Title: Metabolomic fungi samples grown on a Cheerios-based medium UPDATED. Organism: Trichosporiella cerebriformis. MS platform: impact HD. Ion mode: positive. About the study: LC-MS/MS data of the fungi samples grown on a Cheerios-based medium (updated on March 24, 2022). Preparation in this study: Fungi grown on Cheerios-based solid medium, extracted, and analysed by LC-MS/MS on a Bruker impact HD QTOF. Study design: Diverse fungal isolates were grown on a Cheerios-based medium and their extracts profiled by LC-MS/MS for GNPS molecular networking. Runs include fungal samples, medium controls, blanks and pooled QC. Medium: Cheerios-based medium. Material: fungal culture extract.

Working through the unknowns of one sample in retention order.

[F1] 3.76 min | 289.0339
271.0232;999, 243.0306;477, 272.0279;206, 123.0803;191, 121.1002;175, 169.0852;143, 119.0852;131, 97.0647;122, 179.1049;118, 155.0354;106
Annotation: Ion C14H9O7+, likely [M+H]+ of C14H8O7; structure open.

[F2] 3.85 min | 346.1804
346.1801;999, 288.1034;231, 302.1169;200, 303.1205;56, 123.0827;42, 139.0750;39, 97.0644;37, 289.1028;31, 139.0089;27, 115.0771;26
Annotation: Best ion formula, uncertain: C23H24NO2+.

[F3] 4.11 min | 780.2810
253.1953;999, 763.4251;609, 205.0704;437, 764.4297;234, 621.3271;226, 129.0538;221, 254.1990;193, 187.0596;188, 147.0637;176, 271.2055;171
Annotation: No confident formula. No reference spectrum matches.

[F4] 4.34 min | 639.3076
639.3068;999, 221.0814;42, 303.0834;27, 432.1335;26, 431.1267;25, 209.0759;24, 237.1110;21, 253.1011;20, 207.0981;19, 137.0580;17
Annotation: No confident formula. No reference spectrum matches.

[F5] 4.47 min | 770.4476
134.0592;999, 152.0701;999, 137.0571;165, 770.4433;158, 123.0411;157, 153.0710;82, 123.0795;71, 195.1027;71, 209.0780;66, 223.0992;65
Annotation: Best ion formula, uncertain: C43H64NO11+.
Structure candidates for C43H63NO11 [M+H]+, most likely first: CNc1ccccc1C(=O)OC1CC2(C)C(O)CC3(C)C4(C)CCC5C(C)(CO)C(OC6OCC(O)C(O)C6O)CCC5(C)C4CC4OC43C2CC1(C)C=O, p=15%; CNc1ccccc1C(=O)OC1CC2(C)C(O)CC3(C)C4(C)CCC5C(C)(C)C(OC6OCC(O)C(O)C6O)CCC5(C)C4CC4OC43C2C(O)C1(C)C=O (in silico), p=3%; something else, p=82%
Peak formulas, by exact mass: m/z 770.4433 precursor; m/z 152.0701 C8H10NO2+; m/z 134.0592 C8H8NO+

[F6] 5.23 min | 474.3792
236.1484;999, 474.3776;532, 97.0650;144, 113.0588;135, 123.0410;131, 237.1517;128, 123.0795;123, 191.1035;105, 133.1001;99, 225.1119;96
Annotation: Best ion formula, uncertain: C26H52NO6+.
Peak formulas, by exact mass: m/z 474.3776 precursor; m/z 236.1484 C10H22NO5+; m/z 225.1119 C12H17O4+; m/z 133.1001 C10H13+; m/z 113.0588 C6H9O2+; m/z 97.0650 C6H9O+
